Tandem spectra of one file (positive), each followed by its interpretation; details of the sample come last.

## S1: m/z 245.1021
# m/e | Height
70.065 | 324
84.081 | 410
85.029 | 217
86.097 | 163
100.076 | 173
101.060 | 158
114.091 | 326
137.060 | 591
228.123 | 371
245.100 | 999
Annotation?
Low-mass fragments fit 114.091 C6H12NO+, 101.060 C5H9O2+, 100.076 C5H10NO+, 86.097 C5H12N+, 85.029 C4H5O2+, 84.081 C5H10N+, 70.065 C4H8N+. RT = 22 s

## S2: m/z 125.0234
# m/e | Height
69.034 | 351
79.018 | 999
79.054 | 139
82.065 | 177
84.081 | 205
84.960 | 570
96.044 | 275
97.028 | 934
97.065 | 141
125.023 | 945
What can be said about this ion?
Mass differences fit CO to 97.028, CH2O2 to 79.018. Low-mass fragments fit 97.028 C5H5O2+, 79.018 C5H3O+, 69.034 C4H5O+. RT = 30 s

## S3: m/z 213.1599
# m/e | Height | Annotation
70.066 | 226 | C4H8N+
84.081 | 99 | C5H10N+
86.097 | 117 | C5H12N+
151.123 | 124 | C9H15N2+ (C2H6O2 lost)
165.139 | 77 | C10H17N2+ (CH4O2 lost)
177.103 | 80 | 
177.139 | 67 | C11H17N2+ (2 H2O lost)
195.113 | 143 | 
195.149 | 261 | C11H19N2O+ (H2O lost)
213.160 | 999 | precursor
What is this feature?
Ion C11H21N2O2+, likely [M+H]+ of C11H20N2O2; structure open. Confidence 0.81. RT = 34 s

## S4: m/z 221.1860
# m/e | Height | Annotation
70.065 | 67 | C4H8N+
72.081 | 521 | C4H10N+
74.060 | 182 | C3H8NO+
84.081 | 173 | C5H10N+
84.911 | 96 | 
86.097 | 715 | C5H12N+
104.107 | 999 | C5H14NO+
114.092 | 84 | C6H12NO+
118.086 | 160 | C5H12NO2+
162.956 | 103 | 
What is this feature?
Best ion formula, uncertain: C10H25N2O3+. Confidence 0.61. RT = 16 s

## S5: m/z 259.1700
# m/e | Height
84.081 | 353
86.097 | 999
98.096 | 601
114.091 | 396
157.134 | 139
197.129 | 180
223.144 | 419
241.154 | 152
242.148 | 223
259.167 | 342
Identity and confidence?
Low-mass fragments fit 98.096 C6H12N+, 86.097 C5H12N+, 84.081 C5H10N+. RT = 35 s

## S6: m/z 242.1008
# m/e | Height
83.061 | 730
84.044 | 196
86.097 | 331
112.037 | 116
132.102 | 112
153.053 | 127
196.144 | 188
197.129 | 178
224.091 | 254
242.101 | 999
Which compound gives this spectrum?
Ion formula C9H17NNaO5+; adduct and structure open. RT = 34 s

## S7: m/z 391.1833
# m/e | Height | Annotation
70.066 | 93 | C4H8N+
72.081 | 88 | C4H10N+
84.081 | 200 | C5H10N+
86.096 | 99 | C5H12N+
128.071 | 999 | C6H10NO2+
173.092 | 390 | C7H13N2O3+
184.061 | 117 | C8H10NO4+
191.103 | 541 | C7H15N2O4+
320.145 | 115 | C12H22N3O7+ (C3H5NO lost)
373.165 | 92 | 
What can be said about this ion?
Tentatively alanyl-gamma-glutamyl-meso-diaminopimelic acid, CC(N)C(=O)NC(CCC(=O)NC(CCCC(N)C(=O)O)C(=O)O)C(=O)O or a related isomer (C15H26N4O8, [M+H]+). Class: Carboxylic acids and derivatives. Confidence 0.61. RT = 21 s.
Structure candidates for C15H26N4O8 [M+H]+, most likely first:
alanyl-gamma-glutamyl-meso-diaminopimelic acid, CC(N)C(=O)NC(CCC(=O)NC(CCCC(N)C(=O)O)C(=O)O)C(=O)O (0.61)
other (0.39)

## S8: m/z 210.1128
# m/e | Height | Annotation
86.097 | 366 | C5H12N+
101.060 | 422 | C5H9O2+
110.060 | 722 | C6H8NO+
114.092 | 279 | C6H12NO+ (C5H4O2 lost)
151.123 | 238 | 
191.118 | 394 | 
192.065 | 249 | 
192.102 | 252 | C11H14NO2+ (H2O lost)
193.099 | 261 | 
210.113 | 999 | precursor
What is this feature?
Ion C11H16NO3+, likely [M+H]+ of C11H15NO3; structure open. Confidence 0.83. RT = 32 s.
Structure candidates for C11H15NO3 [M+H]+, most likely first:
p-Lactophenetide, CCOc1ccc(NC(=O)C(C)O)cc1 (0.25)
5-(4-aminophenoxy)pentanoic acid, Nc1ccc(OCCCCC(=O)O)cc1 (0.04)
other (0.71)

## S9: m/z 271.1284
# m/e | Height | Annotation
70.065 | 405 | C4H8N+
84.081 | 262 | C5H10N+
86.097 | 245 | C5H12N+
109.028 | 173 | C6H5O2+
127.086 | 369 | C6H11N2O+
155.081 | 192 | C7H11N2O2+
235.108 | 151 | C12H15N2O3+ (2 H2O lost)
253.119 | 332 | C12H17N2O4+ (H2O lost)
253.155 | 111 | 
271.129 | 999 | precursor
What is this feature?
Ion formula C12H19N2O5+; adduct and structure open. A better scan would help confirm this. Confidence 0.96. RT = 25 s

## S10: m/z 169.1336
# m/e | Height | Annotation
70.066 | 113 | C4H8N+ (C5H9NO lost)
84.081 | 260 | C5H10N+ (C4H7NO lost)
109.076 | 232 | C6H9N2+ (C3H8O lost)
124.076 | 122 | C7H10NO+ (C2H7N lost)
141.041 | 205 | 
151.087 | 436 | 
151.123 | 279 | C9H15N2+ (H2O lost)
152.071 | 144 | 
152.107 | 130 | C9H14NO+ (NH3 lost)
169.133 | 999 | precursor
Which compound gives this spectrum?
Ion C9H17N2O+, likely [M+H]+ of C9H16N2O; structure open. Confidence 0.83. RT = 27 s

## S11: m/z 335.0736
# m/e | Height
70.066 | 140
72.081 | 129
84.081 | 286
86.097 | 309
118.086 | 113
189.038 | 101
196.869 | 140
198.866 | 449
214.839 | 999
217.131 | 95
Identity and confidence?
Low-mass fragments fit 118.086 C5H12NO2+, 86.097 C5H12N+, 84.081 C5H10N+, 72.081 C4H10N+, 70.066 C4H8N+. RT = 19 s

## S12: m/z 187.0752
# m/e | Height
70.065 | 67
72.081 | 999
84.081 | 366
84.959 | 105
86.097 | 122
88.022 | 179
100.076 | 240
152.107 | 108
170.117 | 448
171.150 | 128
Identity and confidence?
Low-mass fragments fit 152.107 C9H14NO+, 84.081 C5H10N+, 72.081 C4H10N+, 70.065 C4H8N+. RT = 13 s

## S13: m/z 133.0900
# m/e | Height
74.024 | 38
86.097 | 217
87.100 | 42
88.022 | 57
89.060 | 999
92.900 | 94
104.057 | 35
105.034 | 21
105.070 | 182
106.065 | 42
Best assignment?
Low-mass fragments fit 105.070 C8H9+. RT = 31 s

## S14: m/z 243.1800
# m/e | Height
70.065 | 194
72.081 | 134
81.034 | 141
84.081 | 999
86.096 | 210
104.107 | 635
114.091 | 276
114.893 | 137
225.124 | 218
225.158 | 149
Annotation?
Low-mass fragments fit 114.091 C6H12NO+, 104.107 C5H14NO+, 86.096 C5H12N+, 84.081 C5H10N+, 72.081 C4H10N+, 70.065 C4H8N+. RT = 15 s

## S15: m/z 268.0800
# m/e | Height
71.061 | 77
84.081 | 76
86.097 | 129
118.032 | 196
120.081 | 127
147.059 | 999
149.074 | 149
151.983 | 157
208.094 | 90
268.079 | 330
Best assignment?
Low-mass fragments fit 120.081 C8H10N+, 86.097 C5H12N+, 84.081 C5H10N+, 71.061 C3H7N2+. RT = 30 s

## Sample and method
Sample origin: Homo sapiens
Instrument: Q Exactive
Extract: 80% methanol
Time: waking
Material: saliva
Project: SEED - Saliva Dataset
Accession: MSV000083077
